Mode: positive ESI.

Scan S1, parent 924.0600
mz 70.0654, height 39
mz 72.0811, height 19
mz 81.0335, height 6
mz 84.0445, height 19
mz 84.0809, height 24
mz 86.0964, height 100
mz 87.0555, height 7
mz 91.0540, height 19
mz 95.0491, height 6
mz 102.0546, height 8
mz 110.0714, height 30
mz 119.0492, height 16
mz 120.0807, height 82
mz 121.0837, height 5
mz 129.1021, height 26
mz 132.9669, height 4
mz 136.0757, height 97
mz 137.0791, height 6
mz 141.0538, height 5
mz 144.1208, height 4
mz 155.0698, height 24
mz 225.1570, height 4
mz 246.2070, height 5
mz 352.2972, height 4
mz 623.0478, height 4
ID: Small ions: 155.0698 C8H11O3+, 136.0757 C8H10NO+, 129.1021 C6H13N2O+, 120.0807 C8H10N+, 110.0714 C5H8N3+, 102.0546 C4H8NO2+, 95.0491 C6H7O+, 91.0540 C7H7+, 87.0555 C3H7N2O+, 86.0964 C5H12N+, 84.0809 C5H10N+, 84.0445 C4H6NO+, 81.0335 C5H5O+, 72.0811 C4H10N+, 70.0654 C4H8N+. Often a marker: 136.0757 (tyrosine immonium), 120.0807 (phenylalanine immonium), 110.0714 (histidine immonium); isomers are possible. Formula: undetermined. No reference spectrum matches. Eluted at 267 s.

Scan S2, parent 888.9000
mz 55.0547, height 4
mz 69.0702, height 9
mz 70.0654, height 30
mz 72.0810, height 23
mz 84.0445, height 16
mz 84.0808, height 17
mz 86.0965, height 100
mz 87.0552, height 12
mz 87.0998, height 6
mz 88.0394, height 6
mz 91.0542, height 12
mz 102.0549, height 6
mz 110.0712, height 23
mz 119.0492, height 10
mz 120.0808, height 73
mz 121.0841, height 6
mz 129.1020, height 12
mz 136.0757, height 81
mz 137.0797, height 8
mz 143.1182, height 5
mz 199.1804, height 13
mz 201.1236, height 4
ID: Small ions: 143.1182 C7H15N2O+, 136.0757 C8H10NO+, 129.1020 C6H13N2O+, 120.0808 C8H10N+, 110.0712 C5H8N3+, 102.0549 C4H8NO2+, 91.0542 C7H7+, 88.0394 C3H6NO2+, 87.0552 C3H7N2O+, 86.0965 C5H12N+, 84.0808 C5H10N+, 84.0445 C4H6NO+, 72.0810 C4H10N+, 70.0654 C4H8N+, 69.0702 C5H9+. Often a marker: 136.0757 (tyrosine immonium), 120.0808 (phenylalanine immonium), 110.0712 (histidine immonium); isomers are possible. Formula: undetermined. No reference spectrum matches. Eluted at 267 s.

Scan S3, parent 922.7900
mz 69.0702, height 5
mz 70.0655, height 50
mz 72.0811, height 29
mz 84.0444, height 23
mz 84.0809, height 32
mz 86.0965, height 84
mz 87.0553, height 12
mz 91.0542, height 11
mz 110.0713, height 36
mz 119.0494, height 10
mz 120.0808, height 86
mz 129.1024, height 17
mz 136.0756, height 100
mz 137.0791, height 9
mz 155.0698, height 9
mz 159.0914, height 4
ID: Small ions: 155.0698 C8H11O3+, 136.0756 C8H10NO+, 129.1024 C6H13N2O+, 120.0808 C8H10N+, 110.0713 C5H8N3+, 91.0542 C7H7+, 87.0553 C3H7N2O+, 86.0965 C5H12N+, 84.0809 C5H10N+, 84.0444 C4H6NO+, 72.0811 C4H10N+, 70.0655 C4H8N+. Often a marker: 136.0756 (tyrosine immonium), 120.0808 (phenylalanine immonium), 110.0713 (histidine immonium); isomers are possible. Formula: undetermined. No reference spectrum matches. Eluted at 267 s.

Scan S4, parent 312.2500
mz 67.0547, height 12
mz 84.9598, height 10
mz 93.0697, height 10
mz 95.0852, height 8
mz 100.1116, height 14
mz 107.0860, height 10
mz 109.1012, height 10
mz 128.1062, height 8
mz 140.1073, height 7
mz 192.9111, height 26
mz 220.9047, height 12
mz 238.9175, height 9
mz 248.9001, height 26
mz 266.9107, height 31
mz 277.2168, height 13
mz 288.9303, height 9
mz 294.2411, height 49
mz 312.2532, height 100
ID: Small ions: 109.1012 C8H13+, 107.0860 C8H11+, 100.1116 C6H14N+, 95.0852 C7H11+, 93.0697 C7H9+, 67.0547 C5H7+. Formula: undetermined. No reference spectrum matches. Eluted at 263 s.

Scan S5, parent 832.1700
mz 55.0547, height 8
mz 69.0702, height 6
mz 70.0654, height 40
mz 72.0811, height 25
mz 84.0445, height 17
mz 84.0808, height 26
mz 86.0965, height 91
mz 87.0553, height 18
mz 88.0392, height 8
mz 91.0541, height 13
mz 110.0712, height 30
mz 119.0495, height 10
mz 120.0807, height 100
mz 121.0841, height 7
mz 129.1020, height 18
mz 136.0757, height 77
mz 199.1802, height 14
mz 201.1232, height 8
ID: Small ions: 136.0757 C8H10NO+, 129.1020 C6H13N2O+, 120.0807 C8H10N+, 110.0712 C5H8N3+, 91.0541 C7H7+, 88.0392 C3H6NO2+, 87.0553 C3H7N2O+, 86.0965 C5H12N+, 84.0808 C5H10N+, 84.0445 C4H6NO+, 72.0811 C4H10N+, 70.0654 C4H8N+, 69.0702 C5H9+, 55.0547 C4H7+. Often a marker: 136.0757 (tyrosine immonium), 120.0807 (phenylalanine immonium), 110.0712 (histidine immonium); isomers are possible. Formula: undetermined. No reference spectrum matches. Eluted at 263 s.

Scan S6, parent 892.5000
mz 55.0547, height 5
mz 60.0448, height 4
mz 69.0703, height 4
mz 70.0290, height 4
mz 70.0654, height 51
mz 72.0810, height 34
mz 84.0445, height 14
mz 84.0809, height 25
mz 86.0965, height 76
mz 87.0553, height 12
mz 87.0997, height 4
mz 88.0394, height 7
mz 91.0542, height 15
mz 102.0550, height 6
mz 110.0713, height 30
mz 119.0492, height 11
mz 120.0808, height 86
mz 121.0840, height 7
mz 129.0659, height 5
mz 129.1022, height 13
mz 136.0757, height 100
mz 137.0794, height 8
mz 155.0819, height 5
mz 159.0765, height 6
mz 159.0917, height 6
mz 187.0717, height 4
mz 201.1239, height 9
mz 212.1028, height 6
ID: Small ions: 159.0917 C10H11N2+, 159.0765 C6H11N2O3+, 155.0819 C7H11N2O2+, 136.0757 C8H10NO+, 129.1022 C6H13N2O+, 129.0659 C5H9N2O2+, 120.0808 C8H10N+, 110.0713 C5H8N3+, 102.0550 C4H8NO2+, 91.0542 C7H7+, 88.0394 C3H6NO2+, 87.0553 C3H7N2O+, 86.0965 C5H12N+, 84.0809 C5H10N+, 84.0445 C4H6NO+, 72.0810 C4H10N+, 70.0654 C4H8N+, 55.0547 C4H7+. Often a marker: 136.0757 (tyrosine immonium), 120.0808 (phenylalanine immonium), 110.0713 (histidine immonium); isomers are possible. Formula: undetermined. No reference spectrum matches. Eluted at 264 s.

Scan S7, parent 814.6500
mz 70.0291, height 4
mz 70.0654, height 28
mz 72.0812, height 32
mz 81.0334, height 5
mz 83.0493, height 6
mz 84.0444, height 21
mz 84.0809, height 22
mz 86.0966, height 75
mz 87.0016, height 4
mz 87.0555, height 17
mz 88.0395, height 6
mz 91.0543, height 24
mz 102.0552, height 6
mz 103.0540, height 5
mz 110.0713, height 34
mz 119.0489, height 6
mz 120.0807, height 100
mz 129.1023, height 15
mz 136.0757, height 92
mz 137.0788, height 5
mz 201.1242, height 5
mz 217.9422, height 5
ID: Small ions: 136.0757 C8H10NO+, 129.1023 C6H13N2O+, 120.0807 C8H10N+, 110.0713 C5H8N3+, 103.0540 C8H7+, 102.0552 C4H8NO2+, 91.0543 C7H7+, 88.0395 C3H6NO2+, 87.0555 C3H7N2O+, 86.0966 C5H12N+, 84.0809 C5H10N+, 84.0444 C4H6NO+, 83.0493 C5H7O+, 81.0334 C5H5O+, 72.0812 C4H10N+, 70.0654 C4H8N+. Often a marker: 136.0757 (tyrosine immonium), 120.0807 (phenylalanine immonium), 110.0713 (histidine immonium); isomers are possible. Formula: undetermined. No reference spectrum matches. Eluted at 267 s.

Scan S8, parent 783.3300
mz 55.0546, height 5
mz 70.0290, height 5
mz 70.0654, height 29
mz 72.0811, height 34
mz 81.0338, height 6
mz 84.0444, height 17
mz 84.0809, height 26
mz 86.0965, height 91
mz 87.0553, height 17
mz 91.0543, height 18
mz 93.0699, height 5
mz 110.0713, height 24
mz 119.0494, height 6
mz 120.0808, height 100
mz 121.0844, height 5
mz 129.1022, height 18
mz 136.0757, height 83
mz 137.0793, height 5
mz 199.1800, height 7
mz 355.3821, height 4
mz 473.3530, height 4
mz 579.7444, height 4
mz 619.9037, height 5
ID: Small ions: 136.0757 C8H10NO+, 129.1022 C6H13N2O+, 120.0808 C8H10N+, 110.0713 C5H8N3+, 91.0543 C7H7+, 87.0553 C3H7N2O+, 86.0965 C5H12N+, 84.0809 C5H10N+, 84.0444 C4H6NO+, 81.0338 C5H5O+, 72.0811 C4H10N+, 70.0654 C4H8N+, 70.0290 C3H4NO+. Often a marker: 136.0757 (tyrosine immonium), 120.0808 (phenylalanine immonium), 110.0713 (histidine immonium); isomers are possible. Formula: undetermined. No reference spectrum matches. Eluted at 269 s.

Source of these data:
Organism: Homo sapiens
Mass spectrometer: Q Exactive
Preparation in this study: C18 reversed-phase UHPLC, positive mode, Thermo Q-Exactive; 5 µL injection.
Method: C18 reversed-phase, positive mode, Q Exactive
Time: 12:00
Study: SEED - - part 1 Jan 2018
